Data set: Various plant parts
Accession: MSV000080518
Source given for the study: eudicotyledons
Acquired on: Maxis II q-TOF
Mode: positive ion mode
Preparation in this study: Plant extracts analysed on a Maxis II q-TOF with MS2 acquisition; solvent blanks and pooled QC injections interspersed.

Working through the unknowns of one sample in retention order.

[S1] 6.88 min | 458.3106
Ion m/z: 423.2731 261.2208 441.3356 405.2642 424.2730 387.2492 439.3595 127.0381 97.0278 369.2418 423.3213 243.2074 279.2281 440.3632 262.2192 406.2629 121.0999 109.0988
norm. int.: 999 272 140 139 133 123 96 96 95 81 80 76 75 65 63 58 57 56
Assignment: C24H44NO7+; most likely C24H40O7 as [M+NH4]+. No structure assigned. A better scan would help confirm this. Estimated probability 0.76.
Assigned peaks: 97.0278: C5H5O2+; 127.0381: C6H7O3+; 261.2208: C18H29O+; 369.2418: C24H33O3+; 423.2731: C24H39O6+

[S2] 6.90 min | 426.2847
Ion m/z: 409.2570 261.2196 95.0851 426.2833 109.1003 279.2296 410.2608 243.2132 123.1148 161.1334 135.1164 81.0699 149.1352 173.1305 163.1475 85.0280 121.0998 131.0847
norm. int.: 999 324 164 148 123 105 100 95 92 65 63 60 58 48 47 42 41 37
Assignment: Best ion formula, uncertain: C23H40NO6+. Estimated probability 0.79.
Assigned peaks: 81.0699: C6H9+; 85.0280: C4H5O2+; 95.0851: C7H11+; 109.1003: C8H13+; 163.1475: C12H19+; 261.2196: C18H29O+; 279.2296: C18H31O2+; 409.2570: C23H37O6+; 426.2833: C23H40NO6+ precursor

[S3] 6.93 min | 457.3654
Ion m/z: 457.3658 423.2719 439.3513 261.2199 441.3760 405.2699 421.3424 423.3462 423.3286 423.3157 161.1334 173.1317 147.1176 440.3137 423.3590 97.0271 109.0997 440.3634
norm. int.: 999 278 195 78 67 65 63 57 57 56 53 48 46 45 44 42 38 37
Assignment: Best ion formula, uncertain: C30H49O3+.

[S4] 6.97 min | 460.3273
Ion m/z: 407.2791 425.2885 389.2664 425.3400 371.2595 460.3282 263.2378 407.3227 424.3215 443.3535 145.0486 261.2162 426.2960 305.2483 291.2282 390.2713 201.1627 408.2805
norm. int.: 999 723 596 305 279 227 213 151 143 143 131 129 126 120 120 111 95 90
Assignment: Best ion formula, uncertain: C24H46NO7+. Estimated probability 0.60.
Assigned peaks: 145.0486: C6H9O4+; 201.1627: C15H21+; 389.2664: C24H37O4+; 407.2791: C24H39O5+; 425.2885: C24H41O6+; 426.2960: C24H42O6+•; 460.3282: C24H46NO7+ precursor

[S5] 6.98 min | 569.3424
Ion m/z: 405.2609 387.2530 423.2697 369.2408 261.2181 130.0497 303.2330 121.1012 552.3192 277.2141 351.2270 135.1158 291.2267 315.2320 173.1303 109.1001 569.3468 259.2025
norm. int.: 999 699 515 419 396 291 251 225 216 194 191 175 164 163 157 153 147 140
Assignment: Low-mass fragments fit 130.0497 C5H8NO3+, 109.1001 C8H13+. No confident formula. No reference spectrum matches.

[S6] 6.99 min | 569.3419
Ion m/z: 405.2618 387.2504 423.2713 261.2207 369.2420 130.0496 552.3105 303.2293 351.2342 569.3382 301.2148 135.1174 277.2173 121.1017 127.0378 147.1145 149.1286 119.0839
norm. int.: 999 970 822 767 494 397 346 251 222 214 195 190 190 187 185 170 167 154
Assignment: Low-mass fragments fit 130.0496 C5H8NO3+. No confident formula. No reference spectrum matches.

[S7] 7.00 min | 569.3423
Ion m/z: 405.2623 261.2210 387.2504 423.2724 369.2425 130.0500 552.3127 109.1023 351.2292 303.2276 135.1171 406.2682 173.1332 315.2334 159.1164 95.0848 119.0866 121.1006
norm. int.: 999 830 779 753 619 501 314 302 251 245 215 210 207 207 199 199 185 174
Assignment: Low-mass fragments fit 159.1164 C12H15+, 130.0500 C5H8NO3+, 95.0848 C7H11+. No confident formula. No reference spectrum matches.

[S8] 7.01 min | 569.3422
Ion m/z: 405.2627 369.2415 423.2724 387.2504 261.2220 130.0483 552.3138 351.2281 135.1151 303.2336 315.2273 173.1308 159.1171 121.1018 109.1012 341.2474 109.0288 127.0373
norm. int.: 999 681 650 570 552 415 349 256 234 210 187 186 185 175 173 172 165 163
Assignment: Neutral losses: NH3 to 552.3138. Low-mass fragments fit 109.1012 C8H13+. No confident formula. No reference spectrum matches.

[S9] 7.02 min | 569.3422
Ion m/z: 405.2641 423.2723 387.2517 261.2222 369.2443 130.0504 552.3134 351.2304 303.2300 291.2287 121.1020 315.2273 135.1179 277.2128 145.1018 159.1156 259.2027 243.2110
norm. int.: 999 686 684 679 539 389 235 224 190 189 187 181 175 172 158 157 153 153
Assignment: Neutral losses: NH3 to 552.3134. Low-mass fragments fit 159.1156 C12H15+. No confident formula. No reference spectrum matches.

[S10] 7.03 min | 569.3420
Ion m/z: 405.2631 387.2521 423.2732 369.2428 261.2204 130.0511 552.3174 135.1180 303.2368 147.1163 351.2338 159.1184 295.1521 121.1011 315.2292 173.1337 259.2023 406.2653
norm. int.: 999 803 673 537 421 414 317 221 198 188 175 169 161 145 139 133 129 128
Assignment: No confident formula. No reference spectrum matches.

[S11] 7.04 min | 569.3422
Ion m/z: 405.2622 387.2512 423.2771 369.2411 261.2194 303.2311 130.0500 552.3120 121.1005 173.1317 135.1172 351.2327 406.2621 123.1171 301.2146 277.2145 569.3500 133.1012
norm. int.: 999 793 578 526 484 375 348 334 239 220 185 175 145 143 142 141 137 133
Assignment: Low-mass fragments fit 130.0500 C5H8NO3+. No confident formula. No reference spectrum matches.

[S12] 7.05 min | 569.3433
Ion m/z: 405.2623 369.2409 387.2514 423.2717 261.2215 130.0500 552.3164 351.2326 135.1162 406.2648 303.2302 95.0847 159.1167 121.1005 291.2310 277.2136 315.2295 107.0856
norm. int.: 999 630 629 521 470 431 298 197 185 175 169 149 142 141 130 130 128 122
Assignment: Neutral losses: NH3 to 552.3164. Low-mass fragments fit 159.1167 C12H15+, 130.0500 C5H8NO3+, 107.0856 C8H11+, 95.0847 C7H11+. No confident formula. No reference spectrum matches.

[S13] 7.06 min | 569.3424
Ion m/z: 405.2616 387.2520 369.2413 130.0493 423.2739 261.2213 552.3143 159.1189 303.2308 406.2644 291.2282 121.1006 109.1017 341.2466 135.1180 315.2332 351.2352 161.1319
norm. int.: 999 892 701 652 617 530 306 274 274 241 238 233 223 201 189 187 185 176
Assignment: Neutral losses: NH3 to 552.3143. Low-mass fragments fit 130.0493 C5H8NO3+. No confident formula. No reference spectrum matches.

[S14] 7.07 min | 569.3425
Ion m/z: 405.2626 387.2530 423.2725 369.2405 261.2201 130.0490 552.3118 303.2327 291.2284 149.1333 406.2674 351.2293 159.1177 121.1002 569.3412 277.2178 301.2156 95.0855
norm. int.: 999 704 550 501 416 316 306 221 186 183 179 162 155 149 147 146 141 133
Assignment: Low-mass fragments fit 130.0490 C5H8NO3+, 95.0855 C7H11+. No confident formula. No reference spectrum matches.

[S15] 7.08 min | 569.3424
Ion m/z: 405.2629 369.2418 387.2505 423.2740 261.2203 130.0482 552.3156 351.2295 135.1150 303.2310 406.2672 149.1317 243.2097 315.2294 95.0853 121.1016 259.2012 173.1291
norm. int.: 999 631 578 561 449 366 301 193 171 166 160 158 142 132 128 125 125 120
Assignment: Neutral losses: NH3 to 552.3156. Low-mass fragments fit 95.0853 C7H11+. No confident formula. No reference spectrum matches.

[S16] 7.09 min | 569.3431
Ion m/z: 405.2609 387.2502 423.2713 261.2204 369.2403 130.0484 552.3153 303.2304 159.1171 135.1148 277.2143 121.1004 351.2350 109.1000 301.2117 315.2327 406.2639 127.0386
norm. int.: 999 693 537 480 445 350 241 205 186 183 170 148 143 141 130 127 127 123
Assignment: Neutral losses: NH3 to 552.3153. Low-mass fragments fit 127.0386 C6H7O3+. No confident formula. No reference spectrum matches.

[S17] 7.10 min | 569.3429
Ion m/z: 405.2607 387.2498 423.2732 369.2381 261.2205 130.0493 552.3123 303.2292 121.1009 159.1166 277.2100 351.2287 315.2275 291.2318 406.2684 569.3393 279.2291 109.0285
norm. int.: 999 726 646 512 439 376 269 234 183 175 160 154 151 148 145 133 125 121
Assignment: Low-mass fragments fit 159.1166 C12H15+, 130.0493 C5H8NO3+, 109.0285 C6H5O2+. No confident formula. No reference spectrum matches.

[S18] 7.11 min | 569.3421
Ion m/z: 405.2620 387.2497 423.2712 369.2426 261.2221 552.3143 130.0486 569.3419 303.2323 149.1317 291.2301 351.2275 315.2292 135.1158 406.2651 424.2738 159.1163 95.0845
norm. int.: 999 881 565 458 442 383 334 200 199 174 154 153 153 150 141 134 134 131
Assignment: Neutral losses: NH3 to 552.3143. Low-mass fragments fit 159.1163 C12H15+, 95.0845 C7H11+. No confident formula. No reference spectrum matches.

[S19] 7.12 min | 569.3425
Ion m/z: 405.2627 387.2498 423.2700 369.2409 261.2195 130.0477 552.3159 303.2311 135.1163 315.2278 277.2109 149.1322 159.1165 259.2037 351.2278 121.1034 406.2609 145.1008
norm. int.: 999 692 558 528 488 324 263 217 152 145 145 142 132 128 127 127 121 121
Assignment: Neutral losses: NH3 to 552.3159. Low-mass fragments fit 159.1165 C12H15+, 145.1008 C11H13+. No confident formula. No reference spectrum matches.

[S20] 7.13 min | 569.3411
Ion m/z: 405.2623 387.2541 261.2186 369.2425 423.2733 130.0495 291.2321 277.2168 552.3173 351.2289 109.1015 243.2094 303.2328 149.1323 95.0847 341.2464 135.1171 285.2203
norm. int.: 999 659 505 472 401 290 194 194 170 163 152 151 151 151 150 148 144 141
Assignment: Low-mass fragments fit 130.0495 C5H8NO3+, 109.1015 C8H13+, 95.0847 C7H11+. No confident formula. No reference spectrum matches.

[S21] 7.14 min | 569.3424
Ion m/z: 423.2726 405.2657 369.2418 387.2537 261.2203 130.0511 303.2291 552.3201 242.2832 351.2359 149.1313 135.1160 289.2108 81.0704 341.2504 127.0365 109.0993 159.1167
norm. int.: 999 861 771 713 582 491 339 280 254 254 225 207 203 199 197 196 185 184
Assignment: Low-mass fragments fit 159.1167 C12H15+, 81.0704 C6H9+. No confident formula. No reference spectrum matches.

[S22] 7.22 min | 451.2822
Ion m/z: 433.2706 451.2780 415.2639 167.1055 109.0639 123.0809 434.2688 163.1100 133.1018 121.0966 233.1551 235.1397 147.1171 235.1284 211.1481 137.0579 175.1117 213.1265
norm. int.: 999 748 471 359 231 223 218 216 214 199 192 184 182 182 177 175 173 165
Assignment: Best ion formula, uncertain: C27H40NaO4+. This ion alone may not settle the call.

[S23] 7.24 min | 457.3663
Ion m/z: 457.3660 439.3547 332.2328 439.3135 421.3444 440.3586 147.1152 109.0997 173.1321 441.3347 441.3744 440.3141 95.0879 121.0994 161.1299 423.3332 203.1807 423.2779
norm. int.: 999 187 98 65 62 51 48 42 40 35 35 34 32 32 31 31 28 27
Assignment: Composition C30H49O3+; not identified further.

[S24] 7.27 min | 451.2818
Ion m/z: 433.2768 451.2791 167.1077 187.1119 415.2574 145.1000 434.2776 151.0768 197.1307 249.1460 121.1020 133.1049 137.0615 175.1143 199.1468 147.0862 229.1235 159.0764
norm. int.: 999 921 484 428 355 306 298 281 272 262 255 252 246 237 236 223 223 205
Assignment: Best ion formula, uncertain: C27H40NaO4+. This ion alone may not settle the call.

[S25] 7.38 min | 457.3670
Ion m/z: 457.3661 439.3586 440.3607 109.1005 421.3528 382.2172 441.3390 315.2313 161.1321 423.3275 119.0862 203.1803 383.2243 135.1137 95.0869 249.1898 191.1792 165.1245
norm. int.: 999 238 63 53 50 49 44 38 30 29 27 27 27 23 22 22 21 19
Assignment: Composition C30H49O3+; not identified further. A better scan would help confirm this.
